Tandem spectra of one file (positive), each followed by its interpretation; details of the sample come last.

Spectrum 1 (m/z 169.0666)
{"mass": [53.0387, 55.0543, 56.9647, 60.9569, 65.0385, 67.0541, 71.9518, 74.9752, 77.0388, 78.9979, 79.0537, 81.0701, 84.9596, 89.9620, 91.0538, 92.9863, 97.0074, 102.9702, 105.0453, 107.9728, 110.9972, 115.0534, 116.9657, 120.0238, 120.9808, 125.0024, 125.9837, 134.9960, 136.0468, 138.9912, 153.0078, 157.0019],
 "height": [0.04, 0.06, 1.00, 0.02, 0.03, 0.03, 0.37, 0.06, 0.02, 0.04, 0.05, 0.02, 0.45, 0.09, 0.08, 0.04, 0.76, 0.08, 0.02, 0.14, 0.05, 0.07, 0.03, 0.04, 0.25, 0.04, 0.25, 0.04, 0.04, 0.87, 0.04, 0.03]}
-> Probably not a sample metabolite as such: calcium adduct ion, CaC6H13N2O+. (p = 0.62). Elutes at 6.0 min.

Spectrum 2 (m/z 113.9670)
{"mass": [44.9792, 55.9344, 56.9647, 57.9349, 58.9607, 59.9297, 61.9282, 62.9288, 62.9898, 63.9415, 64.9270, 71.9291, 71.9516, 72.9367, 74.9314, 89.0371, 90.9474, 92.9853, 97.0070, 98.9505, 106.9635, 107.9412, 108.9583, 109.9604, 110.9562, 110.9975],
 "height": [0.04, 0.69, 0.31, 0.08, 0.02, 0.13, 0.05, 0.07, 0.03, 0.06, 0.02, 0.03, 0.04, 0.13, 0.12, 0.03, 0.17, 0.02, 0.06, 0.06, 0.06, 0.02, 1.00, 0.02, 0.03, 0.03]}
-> Likely inorganic or metal-containing ion. (p = 0.80). Elutes at 5.2 min.

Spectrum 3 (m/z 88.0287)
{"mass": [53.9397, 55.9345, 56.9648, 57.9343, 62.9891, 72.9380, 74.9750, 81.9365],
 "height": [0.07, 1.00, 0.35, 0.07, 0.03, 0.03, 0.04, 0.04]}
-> Likely inorganic or metal-containing ion. (p = 0.80). Elutes at 5.4 min.

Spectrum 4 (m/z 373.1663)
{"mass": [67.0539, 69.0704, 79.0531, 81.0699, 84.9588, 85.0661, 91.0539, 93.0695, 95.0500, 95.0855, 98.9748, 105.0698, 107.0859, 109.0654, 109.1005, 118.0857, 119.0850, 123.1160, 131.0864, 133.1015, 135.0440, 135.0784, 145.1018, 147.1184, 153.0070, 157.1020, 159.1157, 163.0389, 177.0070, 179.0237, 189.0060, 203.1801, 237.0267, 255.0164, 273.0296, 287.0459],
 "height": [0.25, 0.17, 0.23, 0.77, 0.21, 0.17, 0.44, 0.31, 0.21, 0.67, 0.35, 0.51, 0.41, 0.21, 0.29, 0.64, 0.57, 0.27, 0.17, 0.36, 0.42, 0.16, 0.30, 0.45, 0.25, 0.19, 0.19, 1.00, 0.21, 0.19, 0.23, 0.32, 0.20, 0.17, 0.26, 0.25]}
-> Ion formula probably C19H26NaO6+. The call may need more than this one scan. (p = 0.56). Elutes at 7.3 min.

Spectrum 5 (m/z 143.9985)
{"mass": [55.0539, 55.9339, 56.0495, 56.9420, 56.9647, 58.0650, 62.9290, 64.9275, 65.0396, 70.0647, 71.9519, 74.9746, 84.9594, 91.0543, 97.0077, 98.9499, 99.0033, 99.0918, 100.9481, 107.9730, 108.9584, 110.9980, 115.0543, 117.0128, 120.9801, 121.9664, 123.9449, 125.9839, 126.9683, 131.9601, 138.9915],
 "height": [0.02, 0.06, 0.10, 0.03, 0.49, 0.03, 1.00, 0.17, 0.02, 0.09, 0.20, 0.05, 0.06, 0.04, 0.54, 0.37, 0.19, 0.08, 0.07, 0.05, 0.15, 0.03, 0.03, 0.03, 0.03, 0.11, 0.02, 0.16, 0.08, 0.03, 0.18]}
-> Likely inorganic or metal-containing ion. (p = 0.80). Elutes at 5.5 min.

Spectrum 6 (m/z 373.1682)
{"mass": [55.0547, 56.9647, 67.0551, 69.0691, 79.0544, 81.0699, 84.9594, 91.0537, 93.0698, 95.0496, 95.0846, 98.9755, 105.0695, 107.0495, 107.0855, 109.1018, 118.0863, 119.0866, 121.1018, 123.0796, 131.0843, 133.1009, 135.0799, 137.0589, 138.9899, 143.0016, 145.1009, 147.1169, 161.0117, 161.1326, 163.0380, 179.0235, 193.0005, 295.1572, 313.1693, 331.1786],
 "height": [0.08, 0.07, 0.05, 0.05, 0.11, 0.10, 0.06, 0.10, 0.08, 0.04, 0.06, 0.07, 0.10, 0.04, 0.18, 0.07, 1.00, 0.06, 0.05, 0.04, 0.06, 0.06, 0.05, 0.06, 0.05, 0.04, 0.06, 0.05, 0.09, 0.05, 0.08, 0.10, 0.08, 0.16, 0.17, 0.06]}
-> Ion formula probably C19H26NaO6+. The call may need more than this one scan. Much of the strong signal is not assigned to this ion. Elutes at 7.9 min.

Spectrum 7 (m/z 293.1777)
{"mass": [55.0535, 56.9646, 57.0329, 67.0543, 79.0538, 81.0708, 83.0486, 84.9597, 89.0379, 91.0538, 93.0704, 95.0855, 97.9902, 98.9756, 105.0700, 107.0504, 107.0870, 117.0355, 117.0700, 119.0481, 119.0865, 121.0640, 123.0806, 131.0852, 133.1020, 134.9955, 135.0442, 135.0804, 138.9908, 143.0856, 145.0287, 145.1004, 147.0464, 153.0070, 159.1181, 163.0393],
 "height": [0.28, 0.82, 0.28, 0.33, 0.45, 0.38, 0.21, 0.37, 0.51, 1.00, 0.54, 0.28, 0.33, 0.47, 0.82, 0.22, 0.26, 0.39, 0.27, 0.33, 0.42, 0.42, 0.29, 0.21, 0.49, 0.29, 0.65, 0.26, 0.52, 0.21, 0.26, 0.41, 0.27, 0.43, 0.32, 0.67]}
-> Ion formula probably C17H25O4+. (p = 0.54). Elutes at 6.8 min.

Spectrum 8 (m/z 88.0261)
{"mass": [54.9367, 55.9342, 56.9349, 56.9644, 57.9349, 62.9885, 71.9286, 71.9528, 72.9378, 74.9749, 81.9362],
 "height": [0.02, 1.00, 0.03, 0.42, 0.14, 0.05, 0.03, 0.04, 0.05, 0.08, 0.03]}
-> Likely inorganic or metal-containing ion. (p = 0.80). Elutes at 6.2 min.

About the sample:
Source: Psiadia lucida
Preparation in this study: Plant extracts in hexane or methanol; LC-MS/MS with collision energies of 20 and 40 eV; different injection volumes.
This injection: extract: methanol extract
Title: LC-MS/MS analysis of Psiadia lucida from Madagascar
Accession: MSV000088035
